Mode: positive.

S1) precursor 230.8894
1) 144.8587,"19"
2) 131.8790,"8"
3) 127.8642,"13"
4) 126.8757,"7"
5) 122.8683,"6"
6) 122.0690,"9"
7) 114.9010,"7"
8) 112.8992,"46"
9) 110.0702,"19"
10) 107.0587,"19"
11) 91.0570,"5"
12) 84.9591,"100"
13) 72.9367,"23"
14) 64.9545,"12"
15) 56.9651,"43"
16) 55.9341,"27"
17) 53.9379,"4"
Reads as inorganic or metal-containing ion. This scan alone may not settle the call. Estimated probability 0.78. Retention 15.1 min.

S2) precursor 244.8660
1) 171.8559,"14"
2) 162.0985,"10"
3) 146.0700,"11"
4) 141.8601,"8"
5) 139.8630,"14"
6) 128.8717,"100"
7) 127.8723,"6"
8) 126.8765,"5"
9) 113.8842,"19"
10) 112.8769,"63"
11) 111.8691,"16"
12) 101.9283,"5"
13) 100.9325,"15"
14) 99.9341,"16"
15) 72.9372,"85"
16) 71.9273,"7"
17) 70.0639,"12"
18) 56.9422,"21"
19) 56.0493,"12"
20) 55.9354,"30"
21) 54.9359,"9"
Reads as inorganic or metal-containing ion. Estimated probability 0.80. Retention 15.1 min.

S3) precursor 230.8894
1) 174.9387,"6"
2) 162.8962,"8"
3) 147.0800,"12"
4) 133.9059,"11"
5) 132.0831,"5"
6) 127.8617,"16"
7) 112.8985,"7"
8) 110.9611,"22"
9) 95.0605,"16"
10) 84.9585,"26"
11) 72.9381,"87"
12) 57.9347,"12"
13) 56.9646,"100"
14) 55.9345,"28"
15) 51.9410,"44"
Reads as inorganic or metal-containing ion. Estimated probability 0.80. Retention 15.1 min.

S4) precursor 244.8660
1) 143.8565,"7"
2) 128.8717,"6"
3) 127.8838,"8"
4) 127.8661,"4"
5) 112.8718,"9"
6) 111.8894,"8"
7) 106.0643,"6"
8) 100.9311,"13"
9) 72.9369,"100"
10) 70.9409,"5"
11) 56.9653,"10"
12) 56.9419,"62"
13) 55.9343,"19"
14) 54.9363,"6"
Reads as inorganic or metal-containing ion. Estimated probability 0.80. Retention 15.1 min.

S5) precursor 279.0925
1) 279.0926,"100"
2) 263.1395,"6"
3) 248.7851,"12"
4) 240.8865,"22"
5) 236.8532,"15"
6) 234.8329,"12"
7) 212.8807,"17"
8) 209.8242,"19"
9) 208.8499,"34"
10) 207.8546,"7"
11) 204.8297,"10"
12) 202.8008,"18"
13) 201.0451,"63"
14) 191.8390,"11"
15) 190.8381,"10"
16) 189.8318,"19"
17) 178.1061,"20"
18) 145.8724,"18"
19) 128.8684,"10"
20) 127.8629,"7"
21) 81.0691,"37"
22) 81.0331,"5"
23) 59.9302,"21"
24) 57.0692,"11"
[M+H]+ of C18H15OP, probably Triphenylphosphine oxide, O=P(c1ccccc1)(c1ccccc1)c1ccccc1. Much of the strong signal is not assigned to this ion. Retention 15.1 min.

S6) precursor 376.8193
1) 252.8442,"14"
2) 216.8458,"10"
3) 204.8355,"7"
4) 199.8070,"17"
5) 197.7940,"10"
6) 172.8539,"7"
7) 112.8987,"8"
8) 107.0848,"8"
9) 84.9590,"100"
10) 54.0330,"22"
Reads as inorganic or metal-containing ion. Estimated probability 0.65. Retention 15.1 min.

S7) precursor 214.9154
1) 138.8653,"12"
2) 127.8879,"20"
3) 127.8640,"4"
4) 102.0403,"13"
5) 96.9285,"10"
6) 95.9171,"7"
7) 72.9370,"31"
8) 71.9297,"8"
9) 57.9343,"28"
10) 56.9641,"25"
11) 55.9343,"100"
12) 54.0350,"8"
Reads as inorganic or metal-containing ion. Estimated probability 0.80. Retention 15.1 min.

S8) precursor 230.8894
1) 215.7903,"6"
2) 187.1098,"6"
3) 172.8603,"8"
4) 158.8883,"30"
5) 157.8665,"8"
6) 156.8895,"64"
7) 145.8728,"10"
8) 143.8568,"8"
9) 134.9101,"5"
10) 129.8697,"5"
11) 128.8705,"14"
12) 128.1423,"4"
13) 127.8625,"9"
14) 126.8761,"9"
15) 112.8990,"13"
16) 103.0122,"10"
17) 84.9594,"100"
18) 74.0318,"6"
Reads as inorganic or metal-containing ion. Estimated probability 0.80. Retention 15.1 min.

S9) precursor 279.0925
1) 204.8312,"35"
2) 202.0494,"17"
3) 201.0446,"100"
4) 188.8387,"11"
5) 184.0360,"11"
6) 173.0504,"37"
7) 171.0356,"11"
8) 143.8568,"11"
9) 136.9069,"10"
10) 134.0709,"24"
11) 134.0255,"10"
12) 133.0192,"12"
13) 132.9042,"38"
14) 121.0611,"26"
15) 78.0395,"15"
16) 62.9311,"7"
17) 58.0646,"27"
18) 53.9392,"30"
[M+H]+ of C18H15OP, probably Triphenylphosphine oxide, O=P(c1ccccc1)(c1ccccc1)c1ccccc1. Much of the strong signal is not assigned to this ion. Retention 15.1 min.

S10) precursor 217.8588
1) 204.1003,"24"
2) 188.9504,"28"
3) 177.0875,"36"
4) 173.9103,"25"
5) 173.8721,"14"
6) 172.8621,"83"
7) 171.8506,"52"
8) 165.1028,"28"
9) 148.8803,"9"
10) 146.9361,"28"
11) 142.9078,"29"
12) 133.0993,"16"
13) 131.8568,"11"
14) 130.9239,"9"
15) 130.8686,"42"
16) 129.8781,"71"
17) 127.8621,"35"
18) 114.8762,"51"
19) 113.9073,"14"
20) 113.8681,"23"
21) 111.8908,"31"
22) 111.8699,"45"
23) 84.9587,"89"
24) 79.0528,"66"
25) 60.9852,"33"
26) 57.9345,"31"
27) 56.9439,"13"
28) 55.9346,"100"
Reads as inorganic or metal-containing ion. Estimated probability 0.65. Retention 15.1 min.

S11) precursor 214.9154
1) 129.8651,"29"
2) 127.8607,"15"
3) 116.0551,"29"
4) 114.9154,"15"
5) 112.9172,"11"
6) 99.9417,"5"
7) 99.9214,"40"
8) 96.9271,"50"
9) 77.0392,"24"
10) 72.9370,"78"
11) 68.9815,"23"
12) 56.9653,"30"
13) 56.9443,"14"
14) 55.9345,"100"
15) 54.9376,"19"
Reads as inorganic or metal-containing ion. Estimated probability 0.65. Retention 15.1 min.

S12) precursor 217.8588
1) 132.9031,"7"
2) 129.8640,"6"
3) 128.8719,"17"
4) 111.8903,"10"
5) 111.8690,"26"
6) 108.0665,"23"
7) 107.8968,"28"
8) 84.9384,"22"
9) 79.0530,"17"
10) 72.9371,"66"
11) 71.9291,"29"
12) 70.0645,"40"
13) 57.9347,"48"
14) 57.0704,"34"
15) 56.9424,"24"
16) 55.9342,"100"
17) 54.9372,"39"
Reads as inorganic or metal-containing ion. Estimated probability 0.80. Retention 15.1 min.

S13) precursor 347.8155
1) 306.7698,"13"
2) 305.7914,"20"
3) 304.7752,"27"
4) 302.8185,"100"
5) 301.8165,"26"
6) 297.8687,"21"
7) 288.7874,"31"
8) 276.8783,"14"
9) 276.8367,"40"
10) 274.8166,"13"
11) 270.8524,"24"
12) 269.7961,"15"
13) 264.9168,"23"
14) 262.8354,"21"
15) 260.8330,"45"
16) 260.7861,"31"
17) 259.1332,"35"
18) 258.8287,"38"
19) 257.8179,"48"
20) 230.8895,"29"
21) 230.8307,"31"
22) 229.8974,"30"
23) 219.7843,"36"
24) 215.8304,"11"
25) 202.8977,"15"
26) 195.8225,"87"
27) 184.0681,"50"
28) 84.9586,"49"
Reads as inorganic or metal-containing ion. Estimated probability 0.65. Retention 15.1 min.

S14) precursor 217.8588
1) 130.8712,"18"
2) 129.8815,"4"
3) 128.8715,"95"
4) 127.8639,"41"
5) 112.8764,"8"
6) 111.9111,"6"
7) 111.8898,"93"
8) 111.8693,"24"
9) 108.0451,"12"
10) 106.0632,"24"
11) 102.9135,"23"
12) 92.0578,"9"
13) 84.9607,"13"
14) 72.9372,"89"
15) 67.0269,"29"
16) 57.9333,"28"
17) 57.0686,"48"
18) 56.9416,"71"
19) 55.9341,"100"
Reads as inorganic or metal-containing ion. Estimated probability 0.80. Retention 15.1 min.

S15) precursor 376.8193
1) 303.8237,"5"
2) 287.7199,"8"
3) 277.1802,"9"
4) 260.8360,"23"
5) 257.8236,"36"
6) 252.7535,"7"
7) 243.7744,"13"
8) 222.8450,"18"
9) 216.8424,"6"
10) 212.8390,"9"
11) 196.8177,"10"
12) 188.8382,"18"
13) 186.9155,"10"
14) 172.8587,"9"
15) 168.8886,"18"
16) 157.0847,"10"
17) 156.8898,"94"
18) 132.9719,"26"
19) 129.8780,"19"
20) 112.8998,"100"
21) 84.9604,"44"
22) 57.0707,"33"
Reads as inorganic or metal-containing ion. Estimated probability 0.65. Retention 15.1 min.

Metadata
Source: Tunicata
MS platform: 6545 Q-TOF LC/MS
Preparation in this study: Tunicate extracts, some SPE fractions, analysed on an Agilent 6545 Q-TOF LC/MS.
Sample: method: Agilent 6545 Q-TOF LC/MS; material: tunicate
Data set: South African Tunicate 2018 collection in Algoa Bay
